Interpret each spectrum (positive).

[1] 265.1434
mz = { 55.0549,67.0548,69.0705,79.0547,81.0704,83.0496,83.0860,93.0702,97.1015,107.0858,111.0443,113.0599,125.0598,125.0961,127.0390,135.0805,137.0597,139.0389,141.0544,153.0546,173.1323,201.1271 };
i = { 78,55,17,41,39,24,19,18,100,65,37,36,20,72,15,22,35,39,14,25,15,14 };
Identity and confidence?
Low-mass fragments fit 173.1323 C13H17+, 153.0546 C8H9O3+, 139.0389 C7H7O3+, 135.0805 C9H11O+, 127.0390 C6H7O3+, 125.0961 C8H13O+, 125.0598 C7H9O2+, 113.0599 C6H9O2+, 111.0443 C6H7O2+, 107.0858 C8H11+, 97.1015 C7H13+, 93.0702 C7H9+, 83.0860 C6H11+, 83.0496 C5H7O+, 81.0704 C6H9+, 79.0547 C6H7+, 69.0705 C5H9+, 67.0548 C5H7+. Eluted at 159 s.

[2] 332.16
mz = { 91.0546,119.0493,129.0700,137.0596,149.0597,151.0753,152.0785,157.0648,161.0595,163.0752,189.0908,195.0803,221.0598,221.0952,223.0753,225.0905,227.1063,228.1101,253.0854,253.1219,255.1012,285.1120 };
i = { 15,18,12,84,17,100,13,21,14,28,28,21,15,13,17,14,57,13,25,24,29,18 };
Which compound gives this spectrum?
Reads as calcium adduct ion (CaC11H29N2O5Na+). Estimated probability 0.57. Eluted at 160 s.

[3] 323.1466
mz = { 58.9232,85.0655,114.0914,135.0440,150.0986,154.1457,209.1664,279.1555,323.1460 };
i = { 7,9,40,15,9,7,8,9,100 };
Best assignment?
Low-mass fragments fit 114.0914 C6H12NO+, 85.0655 C5H9O+. Eluted at 161 s.

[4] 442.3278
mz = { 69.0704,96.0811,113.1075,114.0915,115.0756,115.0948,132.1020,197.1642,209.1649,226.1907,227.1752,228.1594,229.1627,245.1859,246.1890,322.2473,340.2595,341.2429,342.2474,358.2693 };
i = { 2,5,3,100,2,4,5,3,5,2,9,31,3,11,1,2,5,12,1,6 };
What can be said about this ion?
Low-mass fragments fit 114.0915 C6H12NO+. Eluted at 161 s.

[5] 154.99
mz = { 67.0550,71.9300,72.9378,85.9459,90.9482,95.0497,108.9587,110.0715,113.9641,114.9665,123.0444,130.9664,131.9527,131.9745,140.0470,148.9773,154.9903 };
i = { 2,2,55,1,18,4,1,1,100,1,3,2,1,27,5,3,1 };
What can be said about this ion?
Reads as inorganic or metal-containing ion. Estimated probability 0.80. Eluted at 162 s.

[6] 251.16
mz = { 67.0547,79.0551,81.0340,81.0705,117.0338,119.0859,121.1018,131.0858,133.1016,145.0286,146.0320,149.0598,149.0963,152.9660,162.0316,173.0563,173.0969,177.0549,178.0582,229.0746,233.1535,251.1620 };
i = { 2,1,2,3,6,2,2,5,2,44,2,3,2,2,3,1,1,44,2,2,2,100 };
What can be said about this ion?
Low-mass fragments fit 81.0705 C6H9+. Eluted at 163 s.

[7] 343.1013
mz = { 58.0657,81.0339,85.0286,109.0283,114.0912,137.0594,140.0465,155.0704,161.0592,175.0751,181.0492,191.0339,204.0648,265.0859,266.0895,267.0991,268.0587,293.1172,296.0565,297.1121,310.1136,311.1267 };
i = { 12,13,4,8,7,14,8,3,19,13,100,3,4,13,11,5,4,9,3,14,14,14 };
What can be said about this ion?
Low-mass fragments fit 114.0912 C6H12NO+, 109.0283 C6H5O2+, 81.0339 C5H5O+, 58.0657 C3H8N+. Eluted at 166 s.

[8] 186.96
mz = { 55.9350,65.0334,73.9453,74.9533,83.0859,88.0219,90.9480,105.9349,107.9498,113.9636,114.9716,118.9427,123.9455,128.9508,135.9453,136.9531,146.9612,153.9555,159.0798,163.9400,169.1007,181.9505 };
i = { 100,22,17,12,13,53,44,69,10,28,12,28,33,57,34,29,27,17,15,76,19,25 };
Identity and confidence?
Reads as inorganic or metal-containing ion. Estimated probability 0.80. Eluted at 171 s.

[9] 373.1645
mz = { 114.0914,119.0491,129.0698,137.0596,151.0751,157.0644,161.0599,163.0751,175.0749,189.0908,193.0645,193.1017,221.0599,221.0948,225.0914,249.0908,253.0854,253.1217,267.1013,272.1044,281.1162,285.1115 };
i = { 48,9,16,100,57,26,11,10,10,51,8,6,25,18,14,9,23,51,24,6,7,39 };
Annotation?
Low-mass fragments fit 129.0698 C10H9+, 114.0914 C6H12NO+. Eluted at 173 s.

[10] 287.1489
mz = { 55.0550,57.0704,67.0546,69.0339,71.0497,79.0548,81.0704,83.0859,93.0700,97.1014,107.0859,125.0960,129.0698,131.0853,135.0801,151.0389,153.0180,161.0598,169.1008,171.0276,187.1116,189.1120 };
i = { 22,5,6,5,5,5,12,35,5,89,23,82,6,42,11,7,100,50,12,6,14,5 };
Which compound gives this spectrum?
Low-mass fragments fit 125.0960 C8H13O+, 107.0859 C8H11+, 97.1014 C7H13+, 93.0700 C7H9+, 83.0859 C6H11+, 81.0704 C6H9+, 71.0497 C4H7O+, 69.0339 C4H5O+, 67.0546 C5H7+. Eluted at 173 s.

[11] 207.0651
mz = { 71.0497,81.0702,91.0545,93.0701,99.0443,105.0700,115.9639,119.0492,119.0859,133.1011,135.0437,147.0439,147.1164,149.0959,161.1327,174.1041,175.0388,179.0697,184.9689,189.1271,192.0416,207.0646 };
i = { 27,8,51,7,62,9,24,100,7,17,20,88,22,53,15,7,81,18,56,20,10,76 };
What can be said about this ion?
Low-mass fragments fit 119.0859 C9H11+, 105.0700 C8H9+, 99.0443 C5H7O2+, 93.0701 C7H9+, 91.0545 C7H7+, 81.0702 C6H9+, 71.0497 C4H7O+. Possible markers: 91.0545 (benzyl or tropylium). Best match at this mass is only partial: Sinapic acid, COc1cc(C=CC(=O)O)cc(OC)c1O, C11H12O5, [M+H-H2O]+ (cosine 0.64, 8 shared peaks). Eluted at 173 s.

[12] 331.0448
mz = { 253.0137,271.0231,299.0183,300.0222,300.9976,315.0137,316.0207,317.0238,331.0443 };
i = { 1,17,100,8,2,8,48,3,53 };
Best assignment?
No confident match or formula. Eluted at 173 s.

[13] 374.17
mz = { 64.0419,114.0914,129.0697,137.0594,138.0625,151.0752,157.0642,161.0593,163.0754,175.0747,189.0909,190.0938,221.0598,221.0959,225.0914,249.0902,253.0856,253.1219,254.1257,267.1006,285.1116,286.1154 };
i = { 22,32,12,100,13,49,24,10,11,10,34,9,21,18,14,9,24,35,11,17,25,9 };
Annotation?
Low-mass fragments fit 129.0697 C10H9+, 114.0914 C6H12NO+. Eluted at 173 s.

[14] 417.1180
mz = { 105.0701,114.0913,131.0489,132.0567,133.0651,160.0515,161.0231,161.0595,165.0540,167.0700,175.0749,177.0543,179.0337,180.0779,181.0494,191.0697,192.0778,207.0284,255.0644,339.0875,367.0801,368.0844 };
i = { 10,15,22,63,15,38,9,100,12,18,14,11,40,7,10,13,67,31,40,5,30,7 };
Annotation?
Low-mass fragments fit 114.0913 C6H12NO+, 105.0701 C8H9+. Eluted at 174 s.

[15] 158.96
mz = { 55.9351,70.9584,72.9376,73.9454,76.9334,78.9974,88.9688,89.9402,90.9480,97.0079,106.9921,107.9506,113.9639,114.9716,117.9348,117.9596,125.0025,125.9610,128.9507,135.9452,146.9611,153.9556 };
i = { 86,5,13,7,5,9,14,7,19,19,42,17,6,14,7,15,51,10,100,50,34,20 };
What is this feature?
Reads as inorganic or metal-containing ion. Estimated probability 0.80. Eluted at 174 s.

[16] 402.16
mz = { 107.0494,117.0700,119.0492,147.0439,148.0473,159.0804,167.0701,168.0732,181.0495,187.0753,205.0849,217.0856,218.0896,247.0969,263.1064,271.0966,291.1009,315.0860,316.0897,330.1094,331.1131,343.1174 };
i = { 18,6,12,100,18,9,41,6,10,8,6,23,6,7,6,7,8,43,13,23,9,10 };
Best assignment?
Reads as calcium adduct ion (CaC14H34O8S+). Estimated probability 0.70. Eluted at 176 s.

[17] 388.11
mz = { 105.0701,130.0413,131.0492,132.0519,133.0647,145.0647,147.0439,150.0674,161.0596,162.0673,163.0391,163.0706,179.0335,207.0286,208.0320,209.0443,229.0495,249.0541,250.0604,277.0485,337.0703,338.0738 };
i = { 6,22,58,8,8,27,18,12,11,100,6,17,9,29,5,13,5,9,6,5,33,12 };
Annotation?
Likely Cleomiscosin A, COc1cc(C2Oc3c(OC)cc4ccc(=O)oc4c3OC2CO)ccc1O or a close isomer (C20H18O8, [M+H]+). What was isolated is the M+1 isotope of that ion. Estimated probability 0.75. Eluted at 177 s.

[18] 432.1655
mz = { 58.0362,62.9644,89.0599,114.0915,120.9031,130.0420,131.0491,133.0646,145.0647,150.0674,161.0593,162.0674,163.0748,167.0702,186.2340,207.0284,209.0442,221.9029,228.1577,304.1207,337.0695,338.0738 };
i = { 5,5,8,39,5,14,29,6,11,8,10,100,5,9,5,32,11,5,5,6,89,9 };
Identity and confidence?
Low-mass fragments fit 114.0915 C6H12NO+, 89.0599 C4H9O2+. Eluted at 178 s.

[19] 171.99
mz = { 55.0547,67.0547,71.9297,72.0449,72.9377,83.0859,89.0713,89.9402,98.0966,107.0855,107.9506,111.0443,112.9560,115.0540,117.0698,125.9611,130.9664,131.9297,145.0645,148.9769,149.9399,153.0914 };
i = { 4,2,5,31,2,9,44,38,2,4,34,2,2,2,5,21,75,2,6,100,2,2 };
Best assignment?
Reads as inorganic or metal-containing ion. Estimated probability 0.80. Eluted at 178 s.

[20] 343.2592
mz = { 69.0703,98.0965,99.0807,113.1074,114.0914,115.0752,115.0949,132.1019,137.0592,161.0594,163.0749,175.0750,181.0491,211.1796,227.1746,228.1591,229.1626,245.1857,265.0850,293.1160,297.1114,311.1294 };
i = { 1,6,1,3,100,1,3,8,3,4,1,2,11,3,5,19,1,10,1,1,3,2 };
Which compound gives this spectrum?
Low-mass fragments fit 132.1019 C6H14NO2+, 114.0914 C6H12NO+, 98.0965 C6H12N+. Eluted at 178 s.

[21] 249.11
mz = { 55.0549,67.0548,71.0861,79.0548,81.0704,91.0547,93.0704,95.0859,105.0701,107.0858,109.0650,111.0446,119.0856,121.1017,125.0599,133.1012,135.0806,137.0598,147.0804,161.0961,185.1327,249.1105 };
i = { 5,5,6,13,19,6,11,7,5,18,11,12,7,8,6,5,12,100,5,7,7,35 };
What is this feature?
Low-mass fragments fit 135.0806 C9H11O+, 133.1012 C10H13+, 125.0599 C7H9O2+, 119.0856 C9H11+, 111.0446 C6H7O2+, 109.0650 C7H9O+, 107.0858 C8H11+, 95.0859 C7H11+, 93.0704 C7H9+, 91.0547 C7H7+, 81.0704 C6H9+, 79.0548 C6H7+, 71.0861 C5H11+. Eluted at 180 s.

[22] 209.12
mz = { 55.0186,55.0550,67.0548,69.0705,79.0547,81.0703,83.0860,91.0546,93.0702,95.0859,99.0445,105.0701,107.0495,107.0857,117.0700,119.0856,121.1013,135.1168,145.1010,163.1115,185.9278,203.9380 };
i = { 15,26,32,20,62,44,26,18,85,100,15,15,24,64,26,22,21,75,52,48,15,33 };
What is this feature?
No annotation. Eluted at 181 s.

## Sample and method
Sample origin: Euphorbiaceae
MS platform: Q-Exactive Plus
Preparation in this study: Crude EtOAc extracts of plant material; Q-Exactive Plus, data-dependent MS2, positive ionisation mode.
Material: plant crude extract
Setting: New Caledonia
Extract: ethyl acetate
Method: Q-Exactive Plus, ddMS2, positive mode
Data set: New Caledonian Euphorbiaceae part1
